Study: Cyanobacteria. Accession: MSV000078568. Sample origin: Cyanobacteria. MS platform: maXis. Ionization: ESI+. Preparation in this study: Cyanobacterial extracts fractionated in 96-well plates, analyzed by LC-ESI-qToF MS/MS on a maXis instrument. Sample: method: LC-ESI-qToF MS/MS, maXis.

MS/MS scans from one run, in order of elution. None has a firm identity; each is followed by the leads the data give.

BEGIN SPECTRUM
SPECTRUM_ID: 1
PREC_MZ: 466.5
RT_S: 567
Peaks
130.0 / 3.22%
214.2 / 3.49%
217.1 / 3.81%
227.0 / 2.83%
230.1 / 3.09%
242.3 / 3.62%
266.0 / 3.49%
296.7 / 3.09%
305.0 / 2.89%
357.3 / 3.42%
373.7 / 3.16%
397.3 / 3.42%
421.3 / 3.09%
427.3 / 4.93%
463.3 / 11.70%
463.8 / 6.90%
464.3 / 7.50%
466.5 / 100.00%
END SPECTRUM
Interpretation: Ion formula probably C32H68N+. A better scan would help confirm this.

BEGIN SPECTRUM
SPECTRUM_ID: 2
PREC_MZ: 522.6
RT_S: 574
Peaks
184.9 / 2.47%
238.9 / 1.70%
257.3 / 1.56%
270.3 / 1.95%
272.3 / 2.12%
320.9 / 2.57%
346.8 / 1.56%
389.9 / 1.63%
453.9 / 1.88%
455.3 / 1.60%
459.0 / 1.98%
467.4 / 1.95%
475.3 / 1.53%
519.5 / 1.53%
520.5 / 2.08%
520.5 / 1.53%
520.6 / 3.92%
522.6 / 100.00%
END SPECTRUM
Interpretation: Ion formula probably C36H76N+.

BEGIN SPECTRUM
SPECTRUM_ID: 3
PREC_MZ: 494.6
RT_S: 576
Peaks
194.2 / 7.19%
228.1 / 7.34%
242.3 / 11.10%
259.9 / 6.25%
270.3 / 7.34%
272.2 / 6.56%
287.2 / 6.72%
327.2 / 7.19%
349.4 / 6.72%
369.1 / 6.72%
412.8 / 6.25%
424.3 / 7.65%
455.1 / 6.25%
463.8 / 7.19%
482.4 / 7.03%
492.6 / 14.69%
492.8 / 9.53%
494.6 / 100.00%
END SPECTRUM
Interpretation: Ion formula probably C34H72N+.

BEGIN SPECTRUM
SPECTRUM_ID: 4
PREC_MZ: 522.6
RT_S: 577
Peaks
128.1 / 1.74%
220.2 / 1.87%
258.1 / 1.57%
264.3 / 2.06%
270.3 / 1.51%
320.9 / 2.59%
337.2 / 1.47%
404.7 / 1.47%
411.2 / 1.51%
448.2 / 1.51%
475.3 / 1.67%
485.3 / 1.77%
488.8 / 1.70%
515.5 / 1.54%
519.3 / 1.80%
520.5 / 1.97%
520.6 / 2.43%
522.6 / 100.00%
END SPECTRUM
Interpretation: Ion formula probably C36H76N+. A better scan would help confirm this.

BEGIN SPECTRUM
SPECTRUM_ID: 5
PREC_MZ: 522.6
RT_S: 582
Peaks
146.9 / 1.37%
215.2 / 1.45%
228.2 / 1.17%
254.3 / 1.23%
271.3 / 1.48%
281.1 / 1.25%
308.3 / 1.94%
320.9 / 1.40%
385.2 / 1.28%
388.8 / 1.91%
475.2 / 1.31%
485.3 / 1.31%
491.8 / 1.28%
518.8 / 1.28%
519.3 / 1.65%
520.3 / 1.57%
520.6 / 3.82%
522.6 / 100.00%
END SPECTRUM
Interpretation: Ion formula probably C36H76N+. A better scan would help confirm this.

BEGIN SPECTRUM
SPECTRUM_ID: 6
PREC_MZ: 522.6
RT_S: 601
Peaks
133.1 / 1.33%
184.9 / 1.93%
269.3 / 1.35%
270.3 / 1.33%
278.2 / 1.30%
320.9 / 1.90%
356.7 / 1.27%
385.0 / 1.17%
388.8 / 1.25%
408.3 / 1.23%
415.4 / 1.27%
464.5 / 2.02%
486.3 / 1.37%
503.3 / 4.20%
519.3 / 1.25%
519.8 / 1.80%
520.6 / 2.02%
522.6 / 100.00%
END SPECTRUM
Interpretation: Ion formula probably C36H76N+.

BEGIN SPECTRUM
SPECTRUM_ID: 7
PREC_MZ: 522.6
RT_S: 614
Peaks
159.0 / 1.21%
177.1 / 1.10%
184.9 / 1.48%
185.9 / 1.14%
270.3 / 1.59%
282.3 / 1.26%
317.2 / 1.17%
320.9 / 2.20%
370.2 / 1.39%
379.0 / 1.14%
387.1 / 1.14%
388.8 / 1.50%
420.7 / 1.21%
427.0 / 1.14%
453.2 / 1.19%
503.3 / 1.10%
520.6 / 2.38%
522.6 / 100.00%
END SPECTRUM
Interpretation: Ion formula probably C36H76N+.

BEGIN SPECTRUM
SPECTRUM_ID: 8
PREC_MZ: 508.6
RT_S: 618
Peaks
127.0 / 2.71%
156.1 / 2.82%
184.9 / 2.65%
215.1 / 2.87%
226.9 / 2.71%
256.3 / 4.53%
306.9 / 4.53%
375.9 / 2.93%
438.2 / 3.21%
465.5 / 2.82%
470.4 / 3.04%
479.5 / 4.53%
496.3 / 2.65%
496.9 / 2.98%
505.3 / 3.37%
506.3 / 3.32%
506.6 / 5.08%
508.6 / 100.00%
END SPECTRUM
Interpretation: Ion formula probably C35H74N+.

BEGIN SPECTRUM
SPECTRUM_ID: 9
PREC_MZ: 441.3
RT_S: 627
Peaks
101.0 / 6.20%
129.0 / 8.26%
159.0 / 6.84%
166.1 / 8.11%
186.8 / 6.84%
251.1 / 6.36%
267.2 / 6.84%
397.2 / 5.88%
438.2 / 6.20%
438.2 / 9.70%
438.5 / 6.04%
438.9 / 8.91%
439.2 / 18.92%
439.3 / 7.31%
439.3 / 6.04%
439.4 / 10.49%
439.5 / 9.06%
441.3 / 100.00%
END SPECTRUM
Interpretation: Ion formula probably C26H42NaO4+. A better scan would help confirm this.

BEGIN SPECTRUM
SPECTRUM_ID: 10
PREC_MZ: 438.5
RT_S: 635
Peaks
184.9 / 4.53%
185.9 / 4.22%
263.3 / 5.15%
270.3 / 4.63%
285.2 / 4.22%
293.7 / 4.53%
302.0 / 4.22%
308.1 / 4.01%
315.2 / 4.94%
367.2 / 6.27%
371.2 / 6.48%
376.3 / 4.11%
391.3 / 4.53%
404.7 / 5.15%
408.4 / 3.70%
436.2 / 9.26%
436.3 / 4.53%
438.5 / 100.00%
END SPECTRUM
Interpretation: Ion formula probably C30H64N+. A better scan would help confirm this.

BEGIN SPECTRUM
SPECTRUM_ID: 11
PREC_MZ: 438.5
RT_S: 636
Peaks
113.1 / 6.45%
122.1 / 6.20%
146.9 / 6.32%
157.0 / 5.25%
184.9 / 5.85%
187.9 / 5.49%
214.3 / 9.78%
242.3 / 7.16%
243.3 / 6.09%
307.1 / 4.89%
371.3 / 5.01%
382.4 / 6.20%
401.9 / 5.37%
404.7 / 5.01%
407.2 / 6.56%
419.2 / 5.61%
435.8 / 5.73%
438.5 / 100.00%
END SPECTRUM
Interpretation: Ion formula probably C30H64N+.

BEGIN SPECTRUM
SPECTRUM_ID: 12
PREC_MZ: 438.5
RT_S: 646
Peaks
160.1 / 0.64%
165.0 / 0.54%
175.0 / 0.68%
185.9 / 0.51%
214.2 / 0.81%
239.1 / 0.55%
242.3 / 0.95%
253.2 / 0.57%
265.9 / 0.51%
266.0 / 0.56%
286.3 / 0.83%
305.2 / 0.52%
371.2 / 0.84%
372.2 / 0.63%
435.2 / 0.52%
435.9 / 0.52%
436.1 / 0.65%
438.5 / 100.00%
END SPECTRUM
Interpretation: Ion formula probably C30H64N+. A better scan would help confirm this.

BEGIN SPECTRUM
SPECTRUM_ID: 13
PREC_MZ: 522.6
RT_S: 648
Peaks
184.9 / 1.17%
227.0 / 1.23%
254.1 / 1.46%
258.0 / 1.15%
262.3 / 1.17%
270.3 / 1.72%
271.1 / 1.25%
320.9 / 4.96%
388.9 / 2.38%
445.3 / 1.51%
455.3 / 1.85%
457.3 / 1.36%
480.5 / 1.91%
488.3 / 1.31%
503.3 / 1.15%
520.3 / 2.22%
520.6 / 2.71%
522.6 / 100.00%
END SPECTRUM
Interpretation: Ion formula probably C36H76N+.

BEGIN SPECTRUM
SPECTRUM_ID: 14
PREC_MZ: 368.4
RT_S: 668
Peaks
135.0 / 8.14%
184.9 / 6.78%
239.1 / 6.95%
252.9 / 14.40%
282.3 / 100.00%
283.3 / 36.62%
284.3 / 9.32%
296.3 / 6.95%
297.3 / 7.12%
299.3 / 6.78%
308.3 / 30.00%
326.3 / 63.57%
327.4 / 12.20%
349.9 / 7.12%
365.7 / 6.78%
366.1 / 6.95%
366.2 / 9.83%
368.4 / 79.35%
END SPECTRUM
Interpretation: Ion formula probably C23H46NO2+. A better scan would help confirm this. Estimated probability 0.77.

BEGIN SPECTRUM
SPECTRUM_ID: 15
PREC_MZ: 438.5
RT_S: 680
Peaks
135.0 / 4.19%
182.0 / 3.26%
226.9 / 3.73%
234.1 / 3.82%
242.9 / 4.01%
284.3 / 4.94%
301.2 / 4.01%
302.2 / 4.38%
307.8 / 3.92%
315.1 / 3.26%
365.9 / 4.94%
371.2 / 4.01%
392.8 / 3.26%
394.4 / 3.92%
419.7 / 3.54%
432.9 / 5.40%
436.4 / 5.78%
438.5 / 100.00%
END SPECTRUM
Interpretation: Ion formula probably C30H64N+. A better scan would help confirm this.

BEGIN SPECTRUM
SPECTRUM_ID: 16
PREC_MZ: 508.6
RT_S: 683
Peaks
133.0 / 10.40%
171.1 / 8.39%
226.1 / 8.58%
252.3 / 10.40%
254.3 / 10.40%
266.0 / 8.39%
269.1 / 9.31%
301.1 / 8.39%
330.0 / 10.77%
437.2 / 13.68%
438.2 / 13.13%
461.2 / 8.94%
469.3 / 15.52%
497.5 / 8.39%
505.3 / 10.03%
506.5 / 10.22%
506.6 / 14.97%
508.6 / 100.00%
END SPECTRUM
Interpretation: Ion formula probably C35H74N+. A better scan would help confirm this.

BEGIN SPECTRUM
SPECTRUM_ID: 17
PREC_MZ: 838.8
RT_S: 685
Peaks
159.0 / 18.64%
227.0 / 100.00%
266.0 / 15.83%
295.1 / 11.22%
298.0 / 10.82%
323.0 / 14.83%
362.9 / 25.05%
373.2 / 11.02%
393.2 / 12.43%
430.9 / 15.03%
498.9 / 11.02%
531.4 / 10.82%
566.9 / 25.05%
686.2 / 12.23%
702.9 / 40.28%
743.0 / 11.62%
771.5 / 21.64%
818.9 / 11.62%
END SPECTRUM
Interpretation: Probably not a sample metabolite as such: salt cluster ion, C12H8O20F6Na11+. A better scan would help confirm this. Estimated probability 0.91.

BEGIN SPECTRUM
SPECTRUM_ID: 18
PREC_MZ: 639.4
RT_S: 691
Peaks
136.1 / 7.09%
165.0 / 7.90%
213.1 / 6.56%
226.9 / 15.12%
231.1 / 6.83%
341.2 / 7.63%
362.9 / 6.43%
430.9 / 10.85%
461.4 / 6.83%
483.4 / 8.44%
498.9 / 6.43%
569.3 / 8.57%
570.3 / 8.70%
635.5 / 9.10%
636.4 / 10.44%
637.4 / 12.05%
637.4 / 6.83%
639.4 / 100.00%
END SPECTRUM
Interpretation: Ion formula probably C33H60NaO10+. A better scan would help confirm this.

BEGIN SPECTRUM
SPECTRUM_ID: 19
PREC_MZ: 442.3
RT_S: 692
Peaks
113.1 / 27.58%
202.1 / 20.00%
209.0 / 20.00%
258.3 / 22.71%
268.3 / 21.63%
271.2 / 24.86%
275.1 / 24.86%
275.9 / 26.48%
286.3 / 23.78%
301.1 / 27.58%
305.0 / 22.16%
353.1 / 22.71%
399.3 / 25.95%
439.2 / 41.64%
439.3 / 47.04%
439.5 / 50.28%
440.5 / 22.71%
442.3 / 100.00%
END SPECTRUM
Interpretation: Ion formula probably C26H42NaO4+. The selected precursor is its M+1 isotope peak.

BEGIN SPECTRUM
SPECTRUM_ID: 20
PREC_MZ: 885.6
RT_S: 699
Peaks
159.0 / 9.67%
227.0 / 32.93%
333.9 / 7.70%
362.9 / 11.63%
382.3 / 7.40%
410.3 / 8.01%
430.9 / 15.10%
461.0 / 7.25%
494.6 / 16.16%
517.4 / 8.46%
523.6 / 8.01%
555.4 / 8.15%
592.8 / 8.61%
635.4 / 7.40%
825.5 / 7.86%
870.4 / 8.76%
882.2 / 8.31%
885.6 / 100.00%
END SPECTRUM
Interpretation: Ion formula probably C55H73N4O6+. This ion alone may not settle the call.

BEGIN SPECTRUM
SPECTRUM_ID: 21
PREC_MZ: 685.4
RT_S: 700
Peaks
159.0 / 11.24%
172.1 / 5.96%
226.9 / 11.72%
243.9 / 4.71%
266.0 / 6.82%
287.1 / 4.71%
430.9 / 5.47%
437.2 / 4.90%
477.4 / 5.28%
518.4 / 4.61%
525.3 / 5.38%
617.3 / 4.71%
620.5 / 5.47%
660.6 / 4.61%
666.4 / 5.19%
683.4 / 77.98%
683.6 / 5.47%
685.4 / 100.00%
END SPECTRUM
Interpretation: Composition C42H63NaO4P+; not identified further. This ion alone may not settle the call.

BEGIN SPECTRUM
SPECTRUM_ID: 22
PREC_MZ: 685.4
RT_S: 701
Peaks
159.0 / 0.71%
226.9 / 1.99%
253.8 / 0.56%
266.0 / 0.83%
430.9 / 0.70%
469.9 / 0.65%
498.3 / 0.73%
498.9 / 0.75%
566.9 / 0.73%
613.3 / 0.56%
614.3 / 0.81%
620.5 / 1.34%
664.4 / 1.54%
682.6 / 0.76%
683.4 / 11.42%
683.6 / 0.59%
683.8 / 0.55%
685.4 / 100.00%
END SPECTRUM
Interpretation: Composition C42H63NaO4P+; not identified further. This ion alone may not settle the call.

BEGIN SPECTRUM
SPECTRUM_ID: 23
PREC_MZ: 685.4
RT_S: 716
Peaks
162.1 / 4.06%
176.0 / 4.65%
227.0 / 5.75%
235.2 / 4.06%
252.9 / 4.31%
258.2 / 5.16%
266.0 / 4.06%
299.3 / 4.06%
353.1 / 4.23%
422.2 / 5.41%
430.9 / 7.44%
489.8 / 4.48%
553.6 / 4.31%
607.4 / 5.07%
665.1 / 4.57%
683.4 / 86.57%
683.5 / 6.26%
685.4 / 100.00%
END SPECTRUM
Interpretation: Composition C42H63NaO4P+; not identified further. This ion alone may not settle the call.

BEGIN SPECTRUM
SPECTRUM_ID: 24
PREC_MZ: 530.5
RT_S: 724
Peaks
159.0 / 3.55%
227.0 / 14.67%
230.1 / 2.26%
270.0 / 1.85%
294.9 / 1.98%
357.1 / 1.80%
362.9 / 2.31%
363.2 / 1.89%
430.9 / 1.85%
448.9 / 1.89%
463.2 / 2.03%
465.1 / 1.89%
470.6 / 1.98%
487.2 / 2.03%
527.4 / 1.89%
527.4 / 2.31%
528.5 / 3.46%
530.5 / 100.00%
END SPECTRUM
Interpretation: Ion formula probably C34H69NNaO+. This ion alone may not settle the call.

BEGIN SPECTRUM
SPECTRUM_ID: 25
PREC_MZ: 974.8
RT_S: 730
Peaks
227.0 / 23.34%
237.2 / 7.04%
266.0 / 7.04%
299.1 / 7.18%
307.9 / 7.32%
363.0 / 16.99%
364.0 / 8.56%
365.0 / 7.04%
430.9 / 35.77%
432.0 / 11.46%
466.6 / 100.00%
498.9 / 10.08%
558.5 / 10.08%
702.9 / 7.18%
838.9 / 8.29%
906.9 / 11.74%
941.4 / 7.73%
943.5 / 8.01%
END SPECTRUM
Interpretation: Ion formula probably C63H108NO6+.

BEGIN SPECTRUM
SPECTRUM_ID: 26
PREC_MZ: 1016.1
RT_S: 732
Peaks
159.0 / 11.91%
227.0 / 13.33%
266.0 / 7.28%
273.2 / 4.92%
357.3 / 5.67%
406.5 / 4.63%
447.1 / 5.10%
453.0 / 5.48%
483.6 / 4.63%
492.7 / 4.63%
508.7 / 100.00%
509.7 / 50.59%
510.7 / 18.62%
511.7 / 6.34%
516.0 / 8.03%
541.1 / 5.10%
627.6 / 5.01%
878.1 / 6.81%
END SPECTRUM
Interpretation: Ion formula probably C68H139N2O2+. This ion alone may not settle the call.

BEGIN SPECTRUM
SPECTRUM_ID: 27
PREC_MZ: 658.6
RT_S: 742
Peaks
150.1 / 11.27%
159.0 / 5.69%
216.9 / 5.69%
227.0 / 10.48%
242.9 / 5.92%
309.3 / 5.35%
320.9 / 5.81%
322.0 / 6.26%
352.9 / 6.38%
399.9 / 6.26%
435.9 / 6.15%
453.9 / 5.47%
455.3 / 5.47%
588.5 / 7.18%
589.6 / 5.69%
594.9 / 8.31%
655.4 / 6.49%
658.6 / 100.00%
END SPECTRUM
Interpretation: Ion formula probably C42H76NO4+. This ion alone may not settle the call.
